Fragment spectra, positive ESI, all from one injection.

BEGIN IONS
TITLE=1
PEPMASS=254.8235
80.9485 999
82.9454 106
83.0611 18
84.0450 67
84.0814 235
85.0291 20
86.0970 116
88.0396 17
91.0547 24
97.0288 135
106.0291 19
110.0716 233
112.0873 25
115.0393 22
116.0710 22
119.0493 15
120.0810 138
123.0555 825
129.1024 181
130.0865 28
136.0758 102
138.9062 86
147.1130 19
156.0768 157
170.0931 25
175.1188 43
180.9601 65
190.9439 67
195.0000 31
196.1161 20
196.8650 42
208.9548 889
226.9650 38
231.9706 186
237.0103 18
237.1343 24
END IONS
Likely inorganic or metal-containing ion. This scan alone may not settle the call. (p = 0.78). RT = 0.6 min

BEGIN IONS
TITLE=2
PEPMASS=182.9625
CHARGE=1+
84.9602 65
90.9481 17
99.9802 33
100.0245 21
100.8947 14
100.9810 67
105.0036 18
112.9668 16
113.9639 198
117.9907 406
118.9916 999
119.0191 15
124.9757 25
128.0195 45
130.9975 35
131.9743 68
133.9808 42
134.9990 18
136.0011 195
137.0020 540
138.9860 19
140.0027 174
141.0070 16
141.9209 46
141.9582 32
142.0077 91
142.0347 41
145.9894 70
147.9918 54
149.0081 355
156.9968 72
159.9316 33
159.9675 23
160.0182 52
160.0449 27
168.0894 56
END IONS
Likely inorganic or metal-containing ion. This scan alone may not settle the call. (p = 0.78). RT = 0.6 min

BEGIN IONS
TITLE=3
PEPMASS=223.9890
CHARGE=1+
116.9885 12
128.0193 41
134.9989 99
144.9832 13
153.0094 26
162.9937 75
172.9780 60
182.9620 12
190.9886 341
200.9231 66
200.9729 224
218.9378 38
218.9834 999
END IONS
Likely metal adduct ion. (p = 0.58). RT = 0.6 min

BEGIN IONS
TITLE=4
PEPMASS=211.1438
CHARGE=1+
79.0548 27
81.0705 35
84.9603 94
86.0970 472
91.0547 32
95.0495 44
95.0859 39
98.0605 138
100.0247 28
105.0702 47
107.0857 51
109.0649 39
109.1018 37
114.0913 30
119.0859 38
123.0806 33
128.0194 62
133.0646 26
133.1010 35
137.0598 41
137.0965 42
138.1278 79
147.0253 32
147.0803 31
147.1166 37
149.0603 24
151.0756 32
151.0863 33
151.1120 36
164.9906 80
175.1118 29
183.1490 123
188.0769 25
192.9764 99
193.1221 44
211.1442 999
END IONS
Ion formula probably C11H19N2O2+. Likely class: Carboxylic acids and derivatives. (p = 0.84). RT = 0.5 min.
Peak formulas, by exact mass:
- 211.1442 = precursor
- 183.1490 = C10H19N2O+ loss of CO
- 151.1120 = C10H15O+ loss of CH4N2O
- 151.0863 = C8H11N2O+ loss of C3H8O
- 151.0756 = C9H11O2+ loss of C2H8N2
- 138.1278 = C9H16N+ loss of C2H3NO2
- 137.0965 = C9H13O+ loss of C2H6N2O
- 137.0598 = C8H9O2+ loss of C3H10N2
- 133.0646 = C9H9O+ loss of C2H10N2O
- 119.0859 = C9H11+ loss of C2H8N2O2
- 114.0913 = C6H12NO+ loss of C5H7NO
- 109.1018 = C8H13+
- 109.0649 = C7H9O+
- 107.0857 = C8H11+
- 105.0702 = C8H9+
- 98.0605 = C5H8NO+
- 95.0859 = C7H11+
- 95.0495 = C6H7O+
- 91.0547 = C7H7+
- 86.0970 = C5H12N+
- 81.0705 = C6H9+
- 79.0548 = C6H7+

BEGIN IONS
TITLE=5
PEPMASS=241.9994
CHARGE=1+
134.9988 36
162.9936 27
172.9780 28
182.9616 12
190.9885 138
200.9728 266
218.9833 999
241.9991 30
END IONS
Likely inorganic or metal-containing ion. (p = 0.80). RT = 0.5 min

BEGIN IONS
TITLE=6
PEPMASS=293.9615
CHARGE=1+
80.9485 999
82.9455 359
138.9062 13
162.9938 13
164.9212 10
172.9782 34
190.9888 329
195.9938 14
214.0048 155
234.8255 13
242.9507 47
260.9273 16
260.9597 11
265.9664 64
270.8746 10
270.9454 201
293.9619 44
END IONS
Likely inorganic or metal-containing ion. (p = 0.80). RT = 0.6 min

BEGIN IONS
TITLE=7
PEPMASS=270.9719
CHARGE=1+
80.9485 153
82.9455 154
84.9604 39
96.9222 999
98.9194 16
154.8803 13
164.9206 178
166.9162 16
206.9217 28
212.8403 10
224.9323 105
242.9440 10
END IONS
Likely inorganic or metal-containing ion. (p = 0.80). RT = 0.6 min

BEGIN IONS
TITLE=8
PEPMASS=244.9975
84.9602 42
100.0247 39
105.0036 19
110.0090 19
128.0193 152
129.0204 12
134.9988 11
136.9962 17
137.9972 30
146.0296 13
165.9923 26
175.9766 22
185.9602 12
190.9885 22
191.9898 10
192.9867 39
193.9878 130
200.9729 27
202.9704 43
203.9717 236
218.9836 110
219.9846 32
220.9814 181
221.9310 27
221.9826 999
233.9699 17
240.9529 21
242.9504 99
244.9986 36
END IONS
Likely inorganic or metal-containing ion. (p = 0.80). RT = 0.5 min

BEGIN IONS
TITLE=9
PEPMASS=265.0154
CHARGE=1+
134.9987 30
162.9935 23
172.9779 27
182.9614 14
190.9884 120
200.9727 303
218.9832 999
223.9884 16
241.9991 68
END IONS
Likely metal adduct ion. (p = 0.66). RT = 0.5 min

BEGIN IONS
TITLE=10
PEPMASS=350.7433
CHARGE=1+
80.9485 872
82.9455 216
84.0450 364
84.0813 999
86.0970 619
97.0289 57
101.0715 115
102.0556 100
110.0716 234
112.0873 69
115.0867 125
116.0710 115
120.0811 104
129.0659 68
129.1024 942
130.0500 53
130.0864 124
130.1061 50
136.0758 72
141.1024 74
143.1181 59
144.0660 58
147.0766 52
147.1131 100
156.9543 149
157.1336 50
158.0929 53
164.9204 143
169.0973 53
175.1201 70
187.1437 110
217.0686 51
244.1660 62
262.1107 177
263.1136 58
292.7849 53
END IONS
Likely inorganic or metal-containing ion. This scan alone may not settle the call. (p = 0.78). RT = 0.6 min

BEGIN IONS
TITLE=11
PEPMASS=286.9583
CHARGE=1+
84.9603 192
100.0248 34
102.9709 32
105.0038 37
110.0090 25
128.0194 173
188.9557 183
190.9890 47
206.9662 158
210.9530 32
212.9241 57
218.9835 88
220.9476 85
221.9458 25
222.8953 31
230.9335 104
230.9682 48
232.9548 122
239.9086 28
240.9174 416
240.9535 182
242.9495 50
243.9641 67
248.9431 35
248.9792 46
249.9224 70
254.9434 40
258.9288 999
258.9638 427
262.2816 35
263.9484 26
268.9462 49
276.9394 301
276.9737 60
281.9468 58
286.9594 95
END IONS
Likely inorganic or metal-containing ion. (p = 0.80). RT = 0.5 min

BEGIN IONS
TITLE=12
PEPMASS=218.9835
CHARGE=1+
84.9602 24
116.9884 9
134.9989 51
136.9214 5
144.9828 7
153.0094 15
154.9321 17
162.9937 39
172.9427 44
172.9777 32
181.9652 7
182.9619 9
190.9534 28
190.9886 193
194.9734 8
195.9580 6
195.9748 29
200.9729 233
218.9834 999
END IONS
Likely inorganic or metal-containing ion. (p = 0.80). RT = 0.5 min

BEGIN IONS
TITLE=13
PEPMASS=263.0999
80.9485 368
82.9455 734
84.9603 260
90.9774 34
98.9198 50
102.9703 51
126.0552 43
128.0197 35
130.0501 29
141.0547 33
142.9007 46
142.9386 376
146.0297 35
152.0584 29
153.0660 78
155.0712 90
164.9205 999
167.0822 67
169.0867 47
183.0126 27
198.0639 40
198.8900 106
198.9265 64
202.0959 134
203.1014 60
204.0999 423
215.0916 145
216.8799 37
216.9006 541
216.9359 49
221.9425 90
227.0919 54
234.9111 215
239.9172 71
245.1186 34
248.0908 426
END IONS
Composition C11H16N2NaO4+; not identified further. Another ion of the same compound would help confirm this. RT = 0.6 min

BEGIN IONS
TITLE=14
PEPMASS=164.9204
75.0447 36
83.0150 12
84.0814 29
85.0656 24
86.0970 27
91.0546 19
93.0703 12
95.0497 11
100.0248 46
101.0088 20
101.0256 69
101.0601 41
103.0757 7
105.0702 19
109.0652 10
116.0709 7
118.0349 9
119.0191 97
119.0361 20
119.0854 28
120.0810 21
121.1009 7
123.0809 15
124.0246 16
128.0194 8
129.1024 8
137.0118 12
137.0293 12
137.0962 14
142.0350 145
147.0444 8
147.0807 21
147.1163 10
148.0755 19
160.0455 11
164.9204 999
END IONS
Unknown. RT = 0.6 min

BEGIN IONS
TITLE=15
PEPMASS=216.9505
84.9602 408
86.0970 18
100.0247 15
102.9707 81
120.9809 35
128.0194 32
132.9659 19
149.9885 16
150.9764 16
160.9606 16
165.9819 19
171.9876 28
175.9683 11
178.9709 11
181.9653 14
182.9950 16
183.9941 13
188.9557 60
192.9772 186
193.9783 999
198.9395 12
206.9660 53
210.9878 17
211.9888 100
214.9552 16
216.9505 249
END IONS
Likely inorganic or metal-containing ion. (p = 0.80). RT = 0.5 min

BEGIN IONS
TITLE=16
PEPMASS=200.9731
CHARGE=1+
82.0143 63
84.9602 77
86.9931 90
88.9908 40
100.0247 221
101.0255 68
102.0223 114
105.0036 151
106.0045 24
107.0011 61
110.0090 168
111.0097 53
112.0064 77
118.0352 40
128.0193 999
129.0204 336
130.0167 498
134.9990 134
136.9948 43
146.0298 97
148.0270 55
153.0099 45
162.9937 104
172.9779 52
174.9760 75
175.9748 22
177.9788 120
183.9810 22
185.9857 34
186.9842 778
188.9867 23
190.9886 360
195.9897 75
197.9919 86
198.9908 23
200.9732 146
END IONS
Probably not a sample metabolite as such: calcium adduct ion, CaC8H3NO3+. This scan alone may not settle the call. (p = 0.91). RT = 0.6 min

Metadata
Source given for the study: environmental samples
Instrument: Q Exactive
Method: IODA acquisition, positive mode
Material: seawater dissolved organic matter
Title: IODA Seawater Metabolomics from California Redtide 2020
Tags: DOM, Redtide, California, IODA, DDA, LC-MS/MS
